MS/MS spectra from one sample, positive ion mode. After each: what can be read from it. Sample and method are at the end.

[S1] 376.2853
70.0662 -> I=220 <C4H8N+>
107.0849 -> I=62
109.0976 -> I=42
116.0709 -> I=999 <C5H10NO2+>
117.0748 -> I=130
149.0234 -> I=146 <C8H5O3+>
150.1357 -> I=52
181.1610 -> I=46
191.1079 -> I=69 <C12H15O2+>
277.1797 -> I=44 <C17H25O3+>
319.1852 -> I=49
343.2248 -> I=56
355.2136 -> I=59
374.3056 -> I=83
Identity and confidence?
Ion C23H38NO3+, likely [M+H]+ of C23H37NO3; structure open. (p = 0.73). tR 7.3 min.

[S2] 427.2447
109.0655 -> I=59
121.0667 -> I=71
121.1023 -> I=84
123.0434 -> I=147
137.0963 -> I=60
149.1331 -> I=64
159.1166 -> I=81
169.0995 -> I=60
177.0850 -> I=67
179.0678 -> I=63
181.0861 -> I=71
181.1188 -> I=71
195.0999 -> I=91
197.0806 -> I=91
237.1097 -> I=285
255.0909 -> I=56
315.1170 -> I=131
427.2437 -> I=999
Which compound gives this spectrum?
Low-mass fragments fit 149.1331 C11H17+, 121.1023 C9H13+. tR 7.8 min.

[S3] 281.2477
67.0545 -> I=325 <C5H7+>
81.0705 -> I=808 <C6H9+>
83.0868 -> I=626 <C6H11+>
91.0556 -> I=364 <C7H7+>
93.0704 -> I=587 <C7H9+>
95.0865 -> I=999 <C7H11+>
97.1022 -> I=379 <C7H13+>
105.0708 -> I=492 <C8H9+>
107.0859 -> I=594 <C8H11+>
109.1010 -> I=809 <C8H13+>
119.0860 -> I=645 <C9H11+>
121.1013 -> I=511 <C9H13+>
133.1011 -> I=720 <C10H13+>
135.1169 -> I=340 <C10H15+>
147.1178 -> I=528 <C11H15+>
151.1111 -> I=320
161.1318 -> I=404
245.2276 -> I=339 <C18H29+>
What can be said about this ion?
A weak lead: FA 18:1;O, C18H34O3, [M+H-H2O]+. (p = 0.56). tR 8.0 min.

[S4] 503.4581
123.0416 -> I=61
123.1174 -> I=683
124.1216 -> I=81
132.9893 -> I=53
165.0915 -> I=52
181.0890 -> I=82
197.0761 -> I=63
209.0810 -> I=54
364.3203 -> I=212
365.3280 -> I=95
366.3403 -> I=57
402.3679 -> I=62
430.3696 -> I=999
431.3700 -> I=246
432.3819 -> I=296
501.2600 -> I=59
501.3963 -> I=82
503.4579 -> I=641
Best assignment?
Formula candidates: C32H59N2O2+, score 0.56. If right, neutral C32H58N2O2, [M+H]+. Assuming C32H59N2O2+: main product ions: 430.3696 C28H48NO2+, 366.3403 C23H44NO2+, 364.3203 C23H42NO2+, 165.0915 C10H13O2+, 123.1174 C9H15+. tR 9.1 min.

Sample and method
Source given for the study: Rhinoceros
Acquired on: maXis
Preparation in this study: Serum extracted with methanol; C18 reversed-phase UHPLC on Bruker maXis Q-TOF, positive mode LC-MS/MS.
Study design: Serum metabolomes of three rhinoceros species (black, greater one-horned, southern white) were profiled by untargeted LC-MS/MS. Serum was analysed undigested and after in vitro digestion, with blanks, pools and standards as controls.
Project: SD Zoo - Rhino serum - 2020
